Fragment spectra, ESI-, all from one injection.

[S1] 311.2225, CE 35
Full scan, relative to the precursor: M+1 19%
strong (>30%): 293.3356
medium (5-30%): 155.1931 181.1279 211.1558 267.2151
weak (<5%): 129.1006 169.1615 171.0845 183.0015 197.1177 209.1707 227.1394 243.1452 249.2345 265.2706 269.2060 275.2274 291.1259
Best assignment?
Best ion formula, uncertain: C18H31O4-. A better scan would help confirm this. Some main peaks are unassigned, so the spectrum may be mixed. It comes off at 4673 s.

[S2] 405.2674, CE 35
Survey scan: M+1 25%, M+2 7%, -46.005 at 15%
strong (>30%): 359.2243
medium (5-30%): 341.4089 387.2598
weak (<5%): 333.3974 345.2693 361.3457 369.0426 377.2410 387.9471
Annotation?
Candidate ion formulas, none certain: C23H38N2O2P- 0.14. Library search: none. It comes off at 4683 s.

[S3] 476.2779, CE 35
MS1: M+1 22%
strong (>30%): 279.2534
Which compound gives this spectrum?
Best ion formula, uncertain: C23H43NO7P-. A better scan would help confirm this. It comes off at 4688 s.

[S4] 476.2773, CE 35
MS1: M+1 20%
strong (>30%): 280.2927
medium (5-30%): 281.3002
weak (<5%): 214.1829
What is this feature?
Ion formula C23H43NO7P-; adduct and structure open. A better scan would help confirm this. It comes off at 4700 s.

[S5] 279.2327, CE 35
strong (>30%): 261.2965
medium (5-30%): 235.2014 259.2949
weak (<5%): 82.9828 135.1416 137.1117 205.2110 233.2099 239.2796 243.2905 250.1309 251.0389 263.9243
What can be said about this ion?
Best ion formula, uncertain: C18H31O2-. Some main peaks are unassigned, so the spectrum may be mixed. It comes off at 4702 s.

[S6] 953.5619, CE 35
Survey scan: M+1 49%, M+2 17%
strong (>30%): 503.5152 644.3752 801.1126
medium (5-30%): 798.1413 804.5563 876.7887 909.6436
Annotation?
Best ion formula, uncertain: C46H87N2O14P2-. This ion alone may not settle the call. Some main peaks are unassigned, so the spectrum may be mixed. It comes off at 4703 s.

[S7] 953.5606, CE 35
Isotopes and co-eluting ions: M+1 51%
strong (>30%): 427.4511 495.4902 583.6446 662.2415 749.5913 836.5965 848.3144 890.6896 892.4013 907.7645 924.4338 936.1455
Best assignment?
Best ion formula, uncertain: C46H87N2O14P2-. This ion alone may not settle the call. Some main peaks are unassigned, so the spectrum may be mixed. It comes off at 4704 s.

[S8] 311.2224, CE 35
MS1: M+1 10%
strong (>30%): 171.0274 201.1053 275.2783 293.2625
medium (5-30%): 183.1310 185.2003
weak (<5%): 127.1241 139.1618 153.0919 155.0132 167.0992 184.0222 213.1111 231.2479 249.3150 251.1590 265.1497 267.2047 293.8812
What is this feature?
Best ion formula, uncertain: C18H31O4-. Some main peaks are unassigned, so the spectrum may be mixed. It comes off at 4711 s.

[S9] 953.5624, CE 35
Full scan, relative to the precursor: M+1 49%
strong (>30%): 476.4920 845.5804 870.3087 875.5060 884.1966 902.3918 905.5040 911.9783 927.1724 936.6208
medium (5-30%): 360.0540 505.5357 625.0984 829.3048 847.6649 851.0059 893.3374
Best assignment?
Best ion formula, uncertain: C46H87N2O14P2-. This ion alone may not settle the call. Some main peaks are unassigned, so the spectrum may be mixed. It comes off at 4712 s.

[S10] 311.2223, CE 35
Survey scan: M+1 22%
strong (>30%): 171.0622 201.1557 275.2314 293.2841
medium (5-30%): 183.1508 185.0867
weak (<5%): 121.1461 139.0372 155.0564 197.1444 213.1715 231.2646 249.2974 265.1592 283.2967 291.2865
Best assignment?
Best ion formula, uncertain: C18H31O4-. Some main peaks are unassigned, so the spectrum may be mixed. It comes off at 4714 s.

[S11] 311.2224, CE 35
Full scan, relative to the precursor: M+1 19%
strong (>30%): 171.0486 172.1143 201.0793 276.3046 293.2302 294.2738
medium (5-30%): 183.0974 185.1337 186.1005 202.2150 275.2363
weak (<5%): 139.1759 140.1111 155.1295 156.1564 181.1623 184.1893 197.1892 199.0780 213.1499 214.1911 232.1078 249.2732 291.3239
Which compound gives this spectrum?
Best ion formula, uncertain: C18H31O4-. Some main peaks are unassigned, so the spectrum may be mixed. It comes off at 4719 s.

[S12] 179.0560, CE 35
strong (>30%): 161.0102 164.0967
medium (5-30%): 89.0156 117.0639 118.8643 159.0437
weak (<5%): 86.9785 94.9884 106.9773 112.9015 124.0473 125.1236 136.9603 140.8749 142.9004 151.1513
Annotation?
Best ion formula, uncertain: C6H11O6-. Some main peaks are unassigned, so the spectrum may be mixed. The spectrum may be mixed. It comes off at 4746 s.

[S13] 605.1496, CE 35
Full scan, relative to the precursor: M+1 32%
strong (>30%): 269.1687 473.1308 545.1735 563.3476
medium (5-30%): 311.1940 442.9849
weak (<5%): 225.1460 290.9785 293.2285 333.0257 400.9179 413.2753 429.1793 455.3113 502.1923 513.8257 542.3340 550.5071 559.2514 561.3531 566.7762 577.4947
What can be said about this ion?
Best ion formula, uncertain: C28H29O15-. A better scan would help confirm this. Some main peaks are unassigned, so the spectrum may be mixed. It comes off at 4746 s.

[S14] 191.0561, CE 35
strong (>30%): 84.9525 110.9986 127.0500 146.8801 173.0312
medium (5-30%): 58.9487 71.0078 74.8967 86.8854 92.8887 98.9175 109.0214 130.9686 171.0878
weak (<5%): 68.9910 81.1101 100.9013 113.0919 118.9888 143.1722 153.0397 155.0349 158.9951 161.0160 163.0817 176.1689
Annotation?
Best ion formula, uncertain: C7H11O6-. Some main peaks are unassigned, so the spectrum may be mixed. It comes off at 4756 s.

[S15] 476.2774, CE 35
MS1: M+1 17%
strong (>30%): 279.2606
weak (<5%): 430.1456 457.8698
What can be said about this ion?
Best ion formula, uncertain: C23H43NO7P-. A better scan would help confirm this. It comes off at 4768 s.

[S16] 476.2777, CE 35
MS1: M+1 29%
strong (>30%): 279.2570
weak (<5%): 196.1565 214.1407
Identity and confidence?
A weak lead: LPE 18:2, C23H44NO7P, [M-H]-. A better scan would help confirm this. (p = 0.55). It comes off at 4771 s.

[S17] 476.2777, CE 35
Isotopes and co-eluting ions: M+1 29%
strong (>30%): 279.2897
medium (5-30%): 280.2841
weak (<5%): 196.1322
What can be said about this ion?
Best ion formula, uncertain: C23H43NO7P-. A better scan would help confirm this. It comes off at 4772 s.

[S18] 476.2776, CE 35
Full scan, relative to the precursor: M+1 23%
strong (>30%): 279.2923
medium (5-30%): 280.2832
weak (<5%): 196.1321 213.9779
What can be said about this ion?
A weak lead: LPE 18:2, C23H44NO7P, [M-H]-. A better scan would help confirm this. (p = 0.55). It comes off at 4774 s.

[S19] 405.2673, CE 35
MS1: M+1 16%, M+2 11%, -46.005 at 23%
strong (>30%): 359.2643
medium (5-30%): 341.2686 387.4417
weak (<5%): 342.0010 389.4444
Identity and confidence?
Ion formula C21H41O5S-; adduct and structure open. It comes off at 4774 s.

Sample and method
Listed for the study as a whole: Petroselinum crispum, blank sample
MS platform: LTQ-FT (Thermo Fisher Scientific)
This injection: cultivar: Paramount; organism: Petroselinum crispum; tissue: shoot
Data set: LC-MS analysis of parsley
Accession: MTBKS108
